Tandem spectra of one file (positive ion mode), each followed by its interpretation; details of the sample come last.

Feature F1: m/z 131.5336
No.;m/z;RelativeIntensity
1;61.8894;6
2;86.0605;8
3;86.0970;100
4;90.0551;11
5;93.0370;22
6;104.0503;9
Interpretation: Unassigned. Retention 5.1 min.

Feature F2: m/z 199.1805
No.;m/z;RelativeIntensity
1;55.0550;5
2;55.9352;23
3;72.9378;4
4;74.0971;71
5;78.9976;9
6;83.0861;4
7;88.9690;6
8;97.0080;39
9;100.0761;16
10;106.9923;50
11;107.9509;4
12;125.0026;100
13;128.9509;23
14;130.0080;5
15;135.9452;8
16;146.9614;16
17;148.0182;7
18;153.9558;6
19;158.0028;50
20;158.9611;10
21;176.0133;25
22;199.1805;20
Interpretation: Ion formula probably C11H23N2O+. A better scan would help confirm this. Some main peaks are unassigned, so the spectrum may be mixed. Retention 5.1 min.

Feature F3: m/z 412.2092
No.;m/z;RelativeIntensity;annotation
1;60.0816;28;C3H10N+
2;67.0550;11;C5H7+
3;71.0738;6;
4;86.0970;54;C5H12N+
5;104.1074;100;C5H14NO+
6;109.1015;6;C8H13+
7;124.9999;20;C2H6O4P+
8;184.0733;67;C5H15NO4P+
9;412.2093;77;C17H35NO8P+ precursor
Interpretation: Tentatively the lipid LPC 9:1;O (C17H34NO8P, [M+H]+). Retention 5.1 min.

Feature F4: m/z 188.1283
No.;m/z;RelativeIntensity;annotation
1;55.0187;6;C3H3O+
2;55.0551;32;C4H7+
3;57.0707;8;C4H9+
4;67.0549;11;C5H7+
5;79.0548;16;C6H7+
6;81.0704;7;C6H9+
7;83.0861;27;C6H11+
8;86.0607;5;C4H8NO+
9;93.0705;5;C7H9+ (loss of C2H9NO3)
10;97.1016;33;C7H13+ (loss of C2H5NO3)
11;100.1126;4;C6H14N+ (loss of C3H4O3)
12;107.0858;35;C8H11+ (loss of CH7NO3)
13;118.0652;8;C8H8N+ (loss of CH10O3)
14;124.1123;14;C8H14N+ (loss of CH2O2 + H2O)
15;125.0962;37;C8H13O+ (loss of CH5NO2)
16;135.0804;21;C9H11O+ (loss of 2 H2O + NH3)
17;142.1227;20;C8H16NO+ (loss of CH2O2)
18;146.0600;15;
19;152.1068;9;C9H14NO+ (loss of 2 H2O)
20;153.0910;18;C9H13O2+ (loss of H2O + NH3)
21;170.1175;100;C9H16NO2+ (loss of H2O)
22;171.1014;5;C9H15O3+ (loss of NH3)
Interpretation: [M+H]+ of C9H17NO3; best candidate, uncertain: 9-amino-9-oxononanoic acid, NC(=O)CCCCCCCC(=O)O. Retention 5.1 min.
Chance of each structure for C9H17NO3 [M+H]+: 9-amino-9-oxononanoic acid, NC(=O)CCCCCCCC(=O)O 0.51 | 8-amino-7-oxononanoic acid, CC(N)C(=O)CCCCCC(=O)O 0.07 | 8-amino-2-methyl-8-oxooctanoic acid, CC(CCCCCC(N)=O)C(=O)O 0.05 | something else 0.37

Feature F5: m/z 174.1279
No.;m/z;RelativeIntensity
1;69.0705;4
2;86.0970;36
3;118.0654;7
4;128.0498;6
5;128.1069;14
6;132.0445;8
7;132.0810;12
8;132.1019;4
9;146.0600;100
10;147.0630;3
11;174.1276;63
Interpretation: The ion is C12H16N+. Some main peaks are unassigned, so the spectrum may be mixed. Retention 5.1 min.

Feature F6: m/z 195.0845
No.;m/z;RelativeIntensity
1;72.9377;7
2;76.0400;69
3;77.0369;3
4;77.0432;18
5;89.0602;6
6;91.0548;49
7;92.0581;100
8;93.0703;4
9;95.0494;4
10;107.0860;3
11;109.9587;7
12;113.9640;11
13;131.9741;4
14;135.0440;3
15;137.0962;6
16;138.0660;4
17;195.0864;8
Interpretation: Ion formula probably C10H12NO3+. What was isolated is the M+1 isotope of that ion. Retention 5.2 min.

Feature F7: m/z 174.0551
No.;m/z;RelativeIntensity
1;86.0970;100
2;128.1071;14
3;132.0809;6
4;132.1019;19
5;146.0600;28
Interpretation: The ion is C10H8NO2+. A better scan would help confirm this. Some main peaks are unassigned, so the spectrum may be mixed. Retention 5.2 min.

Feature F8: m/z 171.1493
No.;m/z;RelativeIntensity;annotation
1;55.0550;18;C4H7+
2;68.9648;4;
3;69.0706;6;C5H9+
4;71.0499;3;
5;72.0451;100;C3H6NO+ (loss of C6H13N)
6;78.9976;11;
7;79.0547;3;
8;81.0706;3;
9;83.0861;21;C6H11+ (loss of C3H8N2O)
10;89.0715;94;C3H9N2O+ (loss of C6H10)
11;93.0371;7;
12;97.0081;56;
13;107.9506;5;
14;120.0238;27;
15;130.0080;32;
16;130.9665;9;
17;148.0182;42;
18;148.9768;12;
19;171.1491;90;C9H19N2O+ precursor
Interpretation: C9H19N2O+; most likely C9H18N2O as [M+H]+. No structure assigned. Retention 5.2 min.
Chance of each structure for C9H18N2O [M+H]+: 3-Cyclohexyl-1,1-dimethylurea, CN(C)C(=O)NC1CCCCC1 0.43 | something else 0.57

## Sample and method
MS platform: Q Exactive
Preparation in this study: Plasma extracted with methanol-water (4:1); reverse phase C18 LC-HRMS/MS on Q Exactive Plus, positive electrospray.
Run type: pooled QC
Method: C18 positive, Q Exactive Plus
Title: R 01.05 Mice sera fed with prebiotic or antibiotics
